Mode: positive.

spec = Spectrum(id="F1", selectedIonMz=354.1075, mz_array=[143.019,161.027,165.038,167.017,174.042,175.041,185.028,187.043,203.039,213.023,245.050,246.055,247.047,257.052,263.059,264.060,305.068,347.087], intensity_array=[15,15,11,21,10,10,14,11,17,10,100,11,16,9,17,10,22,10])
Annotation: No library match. Candidate ion formulas, none certain: C16H18F2N3O2S+ 0.86. If right, neutral C16H17F2N3O2S, [M+H]+. Retention time: 0.2 min.

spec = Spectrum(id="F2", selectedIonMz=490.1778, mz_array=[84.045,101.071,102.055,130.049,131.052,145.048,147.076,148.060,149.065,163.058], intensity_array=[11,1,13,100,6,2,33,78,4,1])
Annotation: Reads as magnesium adduct ion (MgC17H30N4O11+). Retention time: 0.3 min.

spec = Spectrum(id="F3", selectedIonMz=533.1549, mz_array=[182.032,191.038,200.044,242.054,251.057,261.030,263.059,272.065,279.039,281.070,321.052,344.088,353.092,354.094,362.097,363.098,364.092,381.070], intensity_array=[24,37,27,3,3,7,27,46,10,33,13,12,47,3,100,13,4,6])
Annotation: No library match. Candidate ion formulas, none certain: C20H29N4O11S+ 0.15. Neutral losses: C6H12O6 to 353.092. Retention time: 0.4 min.

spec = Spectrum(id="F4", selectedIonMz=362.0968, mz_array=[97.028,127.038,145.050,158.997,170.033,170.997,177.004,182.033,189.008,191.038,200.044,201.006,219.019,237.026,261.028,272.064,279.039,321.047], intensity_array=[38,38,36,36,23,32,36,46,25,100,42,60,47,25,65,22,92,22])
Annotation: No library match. Formula: undetermined. Neutral losses: C6H10O5 to 200.044, C6H12O6 to 182.033. Fragments with one fitting formula: 97.028 C5H5O2+. Retention time: 0.4 min.

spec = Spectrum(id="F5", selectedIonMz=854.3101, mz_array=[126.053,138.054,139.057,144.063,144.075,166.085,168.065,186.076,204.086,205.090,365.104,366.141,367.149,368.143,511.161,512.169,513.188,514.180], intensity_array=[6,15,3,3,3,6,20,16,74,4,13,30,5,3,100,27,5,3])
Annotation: The ion is C32H56NO25+. This scan alone may not settle the call. Retention time: 0.6 min.

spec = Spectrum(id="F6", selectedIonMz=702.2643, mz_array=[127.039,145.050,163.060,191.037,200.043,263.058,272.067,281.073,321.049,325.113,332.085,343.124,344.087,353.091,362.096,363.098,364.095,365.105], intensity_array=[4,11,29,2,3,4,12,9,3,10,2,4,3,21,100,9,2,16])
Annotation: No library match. Formula: undetermined. Retention time: 0.7 min.

spec = Spectrum(id="F7", selectedIonMz=332.1480, mz_array=[96.059,105.032,106.037,132.091,146.986,149.059,193.056,214.005,223.934,226.953,229.079,236.913,244.123,248.936,254.886,286.936,315.180,326.920], intensity_array=[5,17,13,5,5,100,4,4,4,4,4,5,4,4,4,4,4,4], label=["","C7H5O+ benzoyl","","","","C9H9O2+ (piece *CCOC(=O)c1ccccc1)","","","","","","","","","","","",""])
Annotation: [M+NH4]+ of C18H18O5, probably Diethylene glycol dibenzoate, O=C(OCCOCCOC(=O)c1ccccc1)c1ccccc1. Class: Benzene and substituted derivatives. This scan alone may not settle the call. Retention time: 1.4 min.
Candidates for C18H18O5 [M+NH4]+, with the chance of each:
- Diethylene glycol dibenzoate, O=C(OCCOCCOC(=O)c1ccccc1)c1ccccc1, p=90%
- something else, p=10%

spec = Spectrum(id="F8", selectedIonMz=332.1481, mz_array=[105.034,106.034,139.006,149.060,149.122,150.064,153.917,169.021,189.005,189.124,212.010,217.072,219.898,245.053,276.892,286.880,312.193], intensity_array=[31,9,6,100,5,13,6,5,5,6,5,6,5,5,9,5,5], label=["C7H5O+","","","C9H9O2+","","","","","","","","","","","","",""])
Annotation: [M+NH4]+ of C18H18O5; a weak lead is Diethylene glycol dibenzoate, O=C(OCCOCCOC(=O)c1ccccc1)c1ccccc1 or something close to it. Retention time: 2.1 min.
Candidates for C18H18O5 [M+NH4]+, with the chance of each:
- Diethylene glycol dibenzoate, O=C(OCCOCCOC(=O)c1ccccc1)c1ccccc1, p=45%
- something else, p=55%

spec = Spectrum(id="F9", selectedIonMz=377.1457, mz_array=[149.061,171.090,172.084,173.086,198.063,200.088,200.110,216.074,229.075,236.955,240.119,243.089,244.092,246.879,335.191,339.219,359.133,377.146], intensity_array=[9,5,26,7,14,6,5,19,6,5,5,100,29,6,5,6,6,36], label=["","C11H11N2+","","","C8H10N2O4+•","","","C8H12N2O5+•","C16H9N2+","","","C14H13NO3+•","","","","","C17H19N4O5+ (H2O lost)","C17H21N4O6+ (precursor)"])
Annotation: [M+H]+ of C17H20N4O6; best candidate, uncertain: Riboflavin, Cc1cc2nc3c(=O)[nH]c(=O)nc-3n(CC(O)C(O)C(O)CO)c2cc1C. Retention time: 2.8 min.
Candidates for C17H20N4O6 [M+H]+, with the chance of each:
- Riboflavin, Cc1cc2nc3c(=O)[nH]c(=O)nc-3n(CC(O)C(O)C(O)CO)c2cc1C, p=58%
- Cc1ccc2c(nc3c(=O)[nH]c(=O)nc-3n2CC(O)C(O)C(O)CO)c1C, p=9%
- something else, p=33%

spec = Spectrum(id="F10", selectedIonMz=315.1226, mz_array=[78.040,105.035,106.037,111.042,149.060,149.090,150.063,167.033,168.948,171.977,202.106,206.037,209.045,210.039,214.133,219.979,269.871,277.027], intensity_array=[7,24,16,7,100,7,21,7,8,8,6,7,8,7,6,9,7,7], label=["","","","","C9H9O2+","","","C8H7O4+","","","","","","","","","",""])
Annotation: [M+H]+ of C18H18O5; best candidate, uncertain: Diethylene glycol dibenzoate, O=C(OCCOCCOC(=O)c1ccccc1)c1ccccc1. Retention time: 2.9 min.
Candidates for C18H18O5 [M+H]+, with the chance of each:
- Diethylene glycol dibenzoate, O=C(OCCOCCOC(=O)c1ccccc1)c1ccccc1, p=70%
- something else, p=30%

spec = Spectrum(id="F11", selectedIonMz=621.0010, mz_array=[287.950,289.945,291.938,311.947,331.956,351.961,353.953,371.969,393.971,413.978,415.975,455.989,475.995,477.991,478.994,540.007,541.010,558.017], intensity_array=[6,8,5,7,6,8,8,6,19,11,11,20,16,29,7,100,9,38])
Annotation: Likely inorganic or metal-containing ion. Retention time: 3.1 min.

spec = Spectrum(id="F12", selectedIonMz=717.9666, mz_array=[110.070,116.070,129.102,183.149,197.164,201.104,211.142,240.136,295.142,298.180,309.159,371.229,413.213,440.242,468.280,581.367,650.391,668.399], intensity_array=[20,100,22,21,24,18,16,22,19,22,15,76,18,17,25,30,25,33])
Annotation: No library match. Formula: undetermined. Fragments with one fitting formula: 129.102 C6H13N2O+, 116.070 C5H10NO2+, 110.070 C5H8N3+. Commonly read as 110.070 (histidine immonium), though other structures fit. Retention time: 3.4 min.

spec = Spectrum(id="F13", selectedIonMz=430.2438, mz_array=[99.072,102.097,115.039,127.086,159.065,175.111,189.004,214.918,216.123,217.125,233.070,235.081,242.145,243.145,279.863,292.891,337.921,388.907], intensity_array=[6,6,19,6,16,7,9,7,100,13,6,7,13,6,7,6,6,8], label=["","","C5H7O3+","","C7H11O4+","C12H15O+","","","C10H18NO4+","","","C9H15O7+","","","","","",""])
Annotation: Tentative composition C21H36NO8+. This scan alone may not settle the call. Retention time: 3.4 min.

spec = Spectrum(id="F14", selectedIonMz=243.0872, mz_array=[103.059,114.966,130.063,148.072,152.959,153.050,157.064,170.070,171.056,172.086,198.065,199.072,200.084,215.054,216.076,216.115,217.076,243.086], intensity_array=[8,6,10,7,8,8,8,69,14,94,85,16,16,7,100,7,8,31], label=["","","","","","","","","","C10H10N3+ (C2HNO2 lost)","C11H8N3O+ (CH3NO lost)","","","","C11H10N3O2+ (HCN lost)","","","C12H11N4O2+ (precursor)"])
Annotation: [M+H]+ of C12H10N4O2, probably lumichrome, Cc1cc2nc3[nH]c(=O)[nH]c(=O)c3nc2cc1C. This scan alone may not settle the call. Retention time: 3.5 min.
Candidates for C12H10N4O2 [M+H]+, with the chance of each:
- lumichrome, Cc1cc2nc3[nH]c(=O)[nH]c(=O)c3nc2cc1C, p=83%
- something else, p=17%

spec = Spectrum(id="F15", selectedIonMz=311.0805, mz_array=[92.050,108.044,109.046,110.060,127.050,141.053,154.060,155.067,156.011,156.076,157.013,157.048,157.079,173.058,218.023,230.080,245.103,311.081], intensity_array=[9,35,3,2,4,7,13,7,27,100,3,2,8,15,9,7,14,14], label=["C6H6N+ (piece *c1ccc(N)cc1)","C6H6NO+","","","C5H7N2O2+","","C6H8N3O2+ (piece *Nc1cc(OC)nc(OC)n1)","","C6H6NO2S+ (piece *S(=O)(=O)c1ccc(N)cc1)","C6H10N3O2+ (piece *Nc1cc(OC)nc(OC)n1)","","","","C9H7N3O+•","C6H8N3O4S+ (piece *S(=O)(=O)Nc1cc(OC)nc(OC)n1)","","C12H13N4O2+ (H2O2S lost)","C12H15N4O4S+ (precursor)"])
Annotation: [M+H]+ of C12H14N4O4S, probably Sulfadimethoxine, COc1cc(NS(=O)(=O)c2ccc(N)cc2)nc(OC)n1. Retention time: 3.8 min.
Candidates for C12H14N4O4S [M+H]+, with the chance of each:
- Sulfadimethoxine, COc1cc(NS(=O)(=O)c2ccc(N)cc2)nc(OC)n1, p=79%
- sulphamoprine, COc1cc(OC)nc(NS(=O)(=O)c2ccc(N)cc2)n1, p=9%
- Sulfadoxine, COc1ncnc(NS(=O)(=O)c2ccc(N)cc2)c1OC, p=5%
- something else, p=7%

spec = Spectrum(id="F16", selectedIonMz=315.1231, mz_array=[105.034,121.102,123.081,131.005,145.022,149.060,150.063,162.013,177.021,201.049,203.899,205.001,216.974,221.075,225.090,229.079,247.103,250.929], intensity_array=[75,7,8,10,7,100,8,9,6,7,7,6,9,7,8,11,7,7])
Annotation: Tentative composition C18H19O5+. Retention time: 4.1 min.

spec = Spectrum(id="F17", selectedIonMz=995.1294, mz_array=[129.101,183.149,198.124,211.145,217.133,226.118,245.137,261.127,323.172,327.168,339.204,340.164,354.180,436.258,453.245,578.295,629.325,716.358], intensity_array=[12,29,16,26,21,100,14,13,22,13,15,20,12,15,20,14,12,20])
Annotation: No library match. Formula: undetermined. Retention time: 5.0 min.

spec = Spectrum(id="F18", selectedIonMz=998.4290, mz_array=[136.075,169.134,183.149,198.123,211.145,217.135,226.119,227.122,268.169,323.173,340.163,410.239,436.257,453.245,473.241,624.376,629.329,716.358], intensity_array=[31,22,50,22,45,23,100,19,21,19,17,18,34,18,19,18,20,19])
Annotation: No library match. Formula: undetermined. Fragments with one fitting formula: 169.134 C9H17N2O+. Retention time: 5.0 min.

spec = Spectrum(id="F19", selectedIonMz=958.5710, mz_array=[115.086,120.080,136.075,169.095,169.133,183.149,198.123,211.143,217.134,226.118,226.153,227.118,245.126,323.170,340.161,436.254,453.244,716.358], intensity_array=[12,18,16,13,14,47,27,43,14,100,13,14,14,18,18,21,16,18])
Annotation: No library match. Formula: undetermined. Fragments with one fitting formula: 120.080 C8H10N+, 115.086 C5H11N2O+. Commonly read as 120.080 (phenylalanine immonium), though other structures fit. Retention time: 5.0 min.

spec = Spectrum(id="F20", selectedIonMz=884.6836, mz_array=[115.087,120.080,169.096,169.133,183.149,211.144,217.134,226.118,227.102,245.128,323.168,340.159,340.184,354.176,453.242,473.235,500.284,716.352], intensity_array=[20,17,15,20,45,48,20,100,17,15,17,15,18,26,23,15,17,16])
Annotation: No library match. Formula: undetermined. Fragments with one fitting formula: 169.133 C9H17N2O+, 115.087 C5H11N2O+. Retention time: 5.0 min.

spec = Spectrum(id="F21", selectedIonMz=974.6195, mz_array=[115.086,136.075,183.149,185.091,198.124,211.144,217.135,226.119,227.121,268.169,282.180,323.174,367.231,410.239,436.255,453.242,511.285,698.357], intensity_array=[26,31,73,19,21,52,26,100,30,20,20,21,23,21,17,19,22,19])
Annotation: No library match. Formula: undetermined. Fragments with one fitting formula: 115.086 C5H11N2O+. Retention time: 5.0 min.

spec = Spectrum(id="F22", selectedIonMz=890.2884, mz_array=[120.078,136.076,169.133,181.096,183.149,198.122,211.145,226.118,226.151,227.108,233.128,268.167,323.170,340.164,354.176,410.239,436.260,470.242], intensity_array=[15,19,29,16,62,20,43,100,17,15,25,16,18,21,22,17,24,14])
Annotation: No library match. Formula: undetermined. Fragments with one fitting formula: 136.076 C8H10NO+. Commonly read as 136.076 (tyrosine immonium), though other structures fit. Retention time: 5.1 min.

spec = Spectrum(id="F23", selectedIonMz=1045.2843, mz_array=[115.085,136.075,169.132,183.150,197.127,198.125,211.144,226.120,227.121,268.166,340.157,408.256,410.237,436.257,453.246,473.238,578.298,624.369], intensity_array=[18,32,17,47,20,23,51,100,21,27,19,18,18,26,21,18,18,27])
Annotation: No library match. Formula: undetermined. Fragments with one fitting formula: 115.085 C5H11N2O+. Retention time: 5.1 min.

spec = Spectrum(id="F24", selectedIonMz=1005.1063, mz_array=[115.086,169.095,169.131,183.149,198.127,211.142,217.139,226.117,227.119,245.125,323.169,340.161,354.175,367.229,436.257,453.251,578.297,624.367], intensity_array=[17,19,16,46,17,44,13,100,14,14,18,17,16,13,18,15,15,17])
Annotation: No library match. Formula: undetermined. Fragments with one fitting formula: 115.086 C5H11N2O+. Retention time: 5.1 min.

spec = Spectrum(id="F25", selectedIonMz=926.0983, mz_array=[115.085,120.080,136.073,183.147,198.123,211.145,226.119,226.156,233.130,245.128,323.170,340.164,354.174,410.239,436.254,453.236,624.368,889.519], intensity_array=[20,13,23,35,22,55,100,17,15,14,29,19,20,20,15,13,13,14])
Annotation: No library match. Formula: undetermined. Fragments with one fitting formula: 120.080 C8H10N+. Retention time: 5.1 min.

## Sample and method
Organism or sample type: Homo sapiens
MS platform: maXis
Study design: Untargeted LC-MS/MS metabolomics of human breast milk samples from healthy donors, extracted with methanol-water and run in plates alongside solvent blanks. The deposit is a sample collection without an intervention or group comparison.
Clinical group: healthy
Method: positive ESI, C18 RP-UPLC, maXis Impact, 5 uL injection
Extract: methanol-water (4:1)
Material: breast milk
